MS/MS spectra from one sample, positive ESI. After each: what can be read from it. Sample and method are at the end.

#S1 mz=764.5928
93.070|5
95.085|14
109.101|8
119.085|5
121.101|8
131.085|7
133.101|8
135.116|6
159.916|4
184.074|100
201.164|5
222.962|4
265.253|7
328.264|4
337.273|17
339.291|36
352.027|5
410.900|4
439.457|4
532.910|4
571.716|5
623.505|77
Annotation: By mass alone: 133.101 C10H13+, 121.101 C9H13+. RT 1123 s.

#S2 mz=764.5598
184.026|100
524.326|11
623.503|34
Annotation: Ion formula probably C44H79NO7P+. Another ion of the same compound would help confirm this. Much of the strong signal is not assigned to this ion. RT 1132 s.

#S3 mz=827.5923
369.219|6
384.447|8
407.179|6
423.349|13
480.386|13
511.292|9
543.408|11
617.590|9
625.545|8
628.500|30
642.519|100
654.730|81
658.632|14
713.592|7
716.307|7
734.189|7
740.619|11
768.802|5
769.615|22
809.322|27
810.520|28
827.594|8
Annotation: Ion formula probably C45H84N2O9P+. Another ion of the same compound would help confirm this. RT 1141 s.

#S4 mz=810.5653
184.020|42
185.031|14
495.560|4
519.578|5
537.569|16
611.614|100 "C43H79O+"
625.593|9 "C43H77O2+"
629.685|7
637.565|4
691.489|5 "C44H68O4P+"
698.635|6
709.579|18 "C42H80NO5P+•"
792.647|10
Annotation: Ion formula probably C45H81NO9P+. RT 1141 s.

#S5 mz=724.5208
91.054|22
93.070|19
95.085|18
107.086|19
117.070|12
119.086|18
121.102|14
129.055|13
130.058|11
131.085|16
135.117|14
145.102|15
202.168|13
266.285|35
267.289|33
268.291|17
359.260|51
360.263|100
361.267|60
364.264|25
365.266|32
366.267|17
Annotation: Composition C41H73NO7P+; not identified further. What was isolated is the M+2 isotope of that ion. RT 1163 s.

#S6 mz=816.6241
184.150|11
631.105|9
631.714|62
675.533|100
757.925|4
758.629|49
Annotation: Ion formula probably C44H87N3O8P+. Another ion of the same compound would help confirm this. RT 1178 s.

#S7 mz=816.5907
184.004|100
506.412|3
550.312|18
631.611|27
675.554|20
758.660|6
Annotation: Tentatively the lipid PC 40:6 (C48H84NO8P, [M+H-H2O]+). This scan alone may not settle the call. RT 1190 s.

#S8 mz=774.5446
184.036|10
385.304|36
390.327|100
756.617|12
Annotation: Composition C45H77NO7P+; not identified further. Class: Glycerophospholipids. This scan alone may not settle the call. RT 1224 s.

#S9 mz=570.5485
93.070|3 "C7H9+"
95.086|25 "C7H11+"
96.093|3
97.102|7 "C7H13+"
107.086|3 "C8H11+"
109.102|17 "C8H13+"
111.118|7 "C8H15+"
121.102|12 "C9H13+"
123.117|9 "C9H15+"
125.133|2 "C9H17+"
135.117|12 "C10H15+"
137.133|4 "C10H17+"
149.133|6 "C11H17+"
153.128|2 "C10H17O+"
158.193|2
172.209|2
207.212|3 "C15H27+"
225.222|19 "C15H29O+"
254.287|8
272.298|20
273.302|2
570.550|100 "precursor"
Annotation: Ion formula probably C35H72NO4+. This scan alone may not settle the call. RT 1226 s.

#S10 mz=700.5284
337.215|31 "C16H34O5P+"
362.229|3
364.202|100
390.217|11
682.490|18
Annotation: Tentatively the lipid PE 34:1 (C39H76NO8P, [M+H-H2O]+). RT 1262 s.

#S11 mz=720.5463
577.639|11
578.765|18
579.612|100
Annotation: Ion formula probably C39H77NO8P+. What was isolated is the M+2 isotope of that ion. RT 1281 s.

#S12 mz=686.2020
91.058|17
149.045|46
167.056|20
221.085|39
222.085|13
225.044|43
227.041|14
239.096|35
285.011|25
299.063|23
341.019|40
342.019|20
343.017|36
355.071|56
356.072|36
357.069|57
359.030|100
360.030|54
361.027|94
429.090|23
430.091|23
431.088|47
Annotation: Reads as siloxane background ion. RT 1320 s.

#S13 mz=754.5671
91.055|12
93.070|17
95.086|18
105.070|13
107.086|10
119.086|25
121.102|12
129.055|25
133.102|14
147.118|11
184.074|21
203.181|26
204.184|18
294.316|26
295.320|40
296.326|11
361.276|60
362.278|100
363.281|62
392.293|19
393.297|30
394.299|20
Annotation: By mass alone: 147.118 C11H15+, 133.102 C10H13+, 129.055 C6H9O3+, 121.102 C9H13+, 119.086 C9H11+, 107.086 C8H11+, 105.070 C8H9+, 95.086 C7H11+, 93.070 C7H9+, 91.055 C7H7+. RT 1332 s.

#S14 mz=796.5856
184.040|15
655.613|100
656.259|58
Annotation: Ion formula probably C45H83NO8P+. RT 1348 s.

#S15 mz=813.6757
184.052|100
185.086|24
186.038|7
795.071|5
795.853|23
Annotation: Tentatively the lipid SM 42:3;O2 (C47H91N2O6P, [M+H]+). What was isolated is the M+2 isotope of that ion. RT 1355 s.

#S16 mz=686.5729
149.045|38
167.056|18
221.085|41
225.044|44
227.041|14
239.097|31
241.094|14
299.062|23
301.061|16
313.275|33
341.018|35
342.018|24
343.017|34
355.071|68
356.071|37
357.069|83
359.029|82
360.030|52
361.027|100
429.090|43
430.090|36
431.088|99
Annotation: By mass alone: 149.045 C5H9O5+. RT 1373 s.

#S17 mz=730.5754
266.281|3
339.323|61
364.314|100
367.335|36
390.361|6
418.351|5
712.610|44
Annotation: Ion formula probably C41H81NO7P+. This scan alone may not settle the call. RT 1396 s.

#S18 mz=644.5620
185.210|3
217.248|5
293.322|8 "C21H41+"
297.234|10
311.342|15
313.298|11
365.411|4
379.128|4
387.373|3
390.367|3
459.368|8
484.449|4
497.501|8
557.487|5
561.510|4
571.728|5
609.664|14
625.872|5
626.821|19
627.563|100 "C41H73NO3+•"
644.561|14 "precursor"
Annotation: Ion formula probably C41H74NO4+. RT 1396 s.

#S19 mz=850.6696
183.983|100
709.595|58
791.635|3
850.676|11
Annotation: Ion formula probably C50H93NO7P+. This scan alone may not settle the call. Much of the strong signal is not assigned to this ion. RT 1403 s.

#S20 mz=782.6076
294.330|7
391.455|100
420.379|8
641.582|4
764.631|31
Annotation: Ion formula probably C45H85NO7P+. Much of the strong signal is not assigned to this ion. RT 1430 s.

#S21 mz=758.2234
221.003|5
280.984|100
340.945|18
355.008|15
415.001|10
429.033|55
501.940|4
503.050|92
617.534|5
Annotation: Reads as siloxane background ion. This scan alone may not settle the call. RT 1431 s.

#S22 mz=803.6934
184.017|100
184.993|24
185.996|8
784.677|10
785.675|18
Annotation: Tentatively the lipid SM 41:1;O2 (C46H93N2O6P, [M+H]+). What was isolated is the M+2 isotope of that ion. RT 1446 s.

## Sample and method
Organism: Homo sapiens
Instrument: LTQ Orbitrap Velos
Study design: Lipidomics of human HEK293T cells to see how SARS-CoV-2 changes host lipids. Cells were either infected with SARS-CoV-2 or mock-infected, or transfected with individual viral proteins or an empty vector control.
Material: cells
Strain: HEK293T-ACE2
Treatment: mock infection
Project: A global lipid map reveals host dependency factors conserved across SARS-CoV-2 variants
